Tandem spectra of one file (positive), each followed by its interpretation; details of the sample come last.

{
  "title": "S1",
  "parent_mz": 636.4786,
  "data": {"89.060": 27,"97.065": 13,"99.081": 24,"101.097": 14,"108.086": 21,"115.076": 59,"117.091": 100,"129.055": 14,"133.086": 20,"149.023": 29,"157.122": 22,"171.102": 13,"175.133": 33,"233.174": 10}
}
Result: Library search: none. No confident formula. Fragments with one fitting formula: 117.091 C6H13O2+, 115.076 C6H11O2+, 101.097 C6H13O+, 99.081 C6H11O+, 97.065 C6H9O+, 89.060 C4H9O2+. RT = 68.8 min

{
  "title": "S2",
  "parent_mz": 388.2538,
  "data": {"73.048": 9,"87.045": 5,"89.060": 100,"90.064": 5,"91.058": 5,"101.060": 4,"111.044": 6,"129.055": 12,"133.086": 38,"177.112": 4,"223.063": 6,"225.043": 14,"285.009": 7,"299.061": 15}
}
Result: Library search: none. No confident formula. Fragments with one fitting formula: 129.055 C6H9O3+, 111.044 C6H7O2+, 89.060 C4H9O2+. RT = 68.8 min

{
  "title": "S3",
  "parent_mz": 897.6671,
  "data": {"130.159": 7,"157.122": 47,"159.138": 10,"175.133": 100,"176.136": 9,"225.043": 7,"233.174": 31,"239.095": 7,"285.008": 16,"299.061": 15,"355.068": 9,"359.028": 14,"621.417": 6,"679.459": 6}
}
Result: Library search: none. No confident formula. Fragments with one fitting formula: 130.159 C8H20N+. RT = 68.8 min

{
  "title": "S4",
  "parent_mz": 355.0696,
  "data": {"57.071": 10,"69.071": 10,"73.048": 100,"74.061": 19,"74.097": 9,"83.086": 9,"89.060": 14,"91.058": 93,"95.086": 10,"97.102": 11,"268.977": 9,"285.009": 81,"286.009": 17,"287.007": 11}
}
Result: Likely siloxane background ion. (p = 0.95). RT = 68.8 min

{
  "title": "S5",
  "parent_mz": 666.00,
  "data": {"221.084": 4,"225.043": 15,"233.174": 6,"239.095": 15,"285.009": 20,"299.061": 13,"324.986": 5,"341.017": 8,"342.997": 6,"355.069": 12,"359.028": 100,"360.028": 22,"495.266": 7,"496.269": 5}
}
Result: Likely siloxane background ion. (p = 0.95). RT = 68.8 min

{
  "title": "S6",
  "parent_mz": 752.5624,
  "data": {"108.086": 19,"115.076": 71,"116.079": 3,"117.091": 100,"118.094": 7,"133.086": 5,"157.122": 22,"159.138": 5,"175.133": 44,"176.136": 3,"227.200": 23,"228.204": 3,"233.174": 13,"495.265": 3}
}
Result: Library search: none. No confident formula. Fragments with one fitting formula: 117.091 C6H13O2+, 115.076 C6H11O2+. RT = 68.8 min

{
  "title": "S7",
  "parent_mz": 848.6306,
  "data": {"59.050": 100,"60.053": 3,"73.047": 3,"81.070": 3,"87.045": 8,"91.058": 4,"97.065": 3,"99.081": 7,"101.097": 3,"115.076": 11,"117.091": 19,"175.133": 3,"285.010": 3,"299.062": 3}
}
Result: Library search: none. No confident formula. Fragments with one fitting formula: 117.091 C6H13O2+, 115.076 C6H11O2+, 99.081 C6H11O+, 87.045 C4H7O2+, 59.050 C3H7O+. RT = 68.8 min

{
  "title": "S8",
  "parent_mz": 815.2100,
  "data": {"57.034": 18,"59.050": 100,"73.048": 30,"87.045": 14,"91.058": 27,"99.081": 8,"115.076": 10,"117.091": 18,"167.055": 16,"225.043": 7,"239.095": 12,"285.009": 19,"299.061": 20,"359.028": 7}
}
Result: Likely siloxane background ion. (p = 0.95). RT = 68.8 min

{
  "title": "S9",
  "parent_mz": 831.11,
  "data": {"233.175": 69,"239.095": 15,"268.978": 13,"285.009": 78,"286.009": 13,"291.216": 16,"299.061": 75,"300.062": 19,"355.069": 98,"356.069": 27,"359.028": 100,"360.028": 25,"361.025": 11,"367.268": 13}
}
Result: Likely siloxane background ion. (p = 0.95). RT = 68.8 min

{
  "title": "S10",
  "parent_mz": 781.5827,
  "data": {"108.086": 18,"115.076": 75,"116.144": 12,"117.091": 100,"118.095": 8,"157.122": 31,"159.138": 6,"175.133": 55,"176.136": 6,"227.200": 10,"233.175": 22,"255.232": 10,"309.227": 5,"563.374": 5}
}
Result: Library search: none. No confident formula. Fragments with one fitting formula: 117.091 C6H13O2+, 116.144 C7H18N+, 115.076 C6H11O2+. RT = 68.8 min

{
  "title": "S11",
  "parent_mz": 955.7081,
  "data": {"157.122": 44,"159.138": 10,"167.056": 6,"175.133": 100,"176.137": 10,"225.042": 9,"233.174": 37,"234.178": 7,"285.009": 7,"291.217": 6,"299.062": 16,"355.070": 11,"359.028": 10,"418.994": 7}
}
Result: Likely siloxane background ion. (p = 0.95). RT = 68.9 min

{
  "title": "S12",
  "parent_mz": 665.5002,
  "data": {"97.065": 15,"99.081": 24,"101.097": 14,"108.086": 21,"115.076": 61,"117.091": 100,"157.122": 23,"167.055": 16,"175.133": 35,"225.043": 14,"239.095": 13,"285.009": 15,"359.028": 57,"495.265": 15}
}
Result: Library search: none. No confident formula. Fragments with one fitting formula: 117.091 C6H13O2+, 115.076 C6H11O2+, 101.097 C6H13O+, 99.081 C6H11O+, 97.065 C6H9O+. RT = 68.9 min

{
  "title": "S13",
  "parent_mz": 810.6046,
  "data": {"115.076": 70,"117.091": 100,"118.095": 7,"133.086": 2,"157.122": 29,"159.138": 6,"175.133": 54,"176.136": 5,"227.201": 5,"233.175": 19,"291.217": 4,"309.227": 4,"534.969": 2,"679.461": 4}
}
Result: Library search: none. No confident formula. Fragments with one fitting formula: 117.091 C6H13O2+, 115.076 C6H11O2+. RT = 68.9 min

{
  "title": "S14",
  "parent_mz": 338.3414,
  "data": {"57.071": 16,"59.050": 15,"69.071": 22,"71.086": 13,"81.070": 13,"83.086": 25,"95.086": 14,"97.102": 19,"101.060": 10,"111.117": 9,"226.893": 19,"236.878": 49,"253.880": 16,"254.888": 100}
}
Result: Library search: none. No confident formula. Fragments with one fitting formula: 111.117 C8H15+, 101.060 C5H9O2+, 97.102 C7H13+, 95.086 C7H11+, 83.086 C6H11+, 81.070 C6H9+, 71.086 C5H11+, 69.071 C5H9+, 59.050 C3H7O+. RT = 69.0 min

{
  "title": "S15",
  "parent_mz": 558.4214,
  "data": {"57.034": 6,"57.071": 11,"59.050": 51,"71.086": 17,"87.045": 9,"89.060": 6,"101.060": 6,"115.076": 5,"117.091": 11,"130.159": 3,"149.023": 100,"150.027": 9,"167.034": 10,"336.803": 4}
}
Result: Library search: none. No confident formula. Fragments with one fitting formula: 117.091 C6H13O2+, 115.076 C6H11O2+, 101.060 C5H9O2+, 89.060 C4H9O2+, 87.045 C4H7O2+, 71.086 C5H11+, 59.050 C3H7O+, 57.071 C4H9+, 57.034 C3H5O+. RT = 69.0 min

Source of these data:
Source: Theonella swinhoei
Acquired on: Q Exactive
Study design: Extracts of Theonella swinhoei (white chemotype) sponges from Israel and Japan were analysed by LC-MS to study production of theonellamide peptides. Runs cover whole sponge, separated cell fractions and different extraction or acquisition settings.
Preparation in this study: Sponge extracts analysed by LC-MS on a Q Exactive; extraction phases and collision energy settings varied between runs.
Data set: Theonella swinhoei (white chemotype)
Accession: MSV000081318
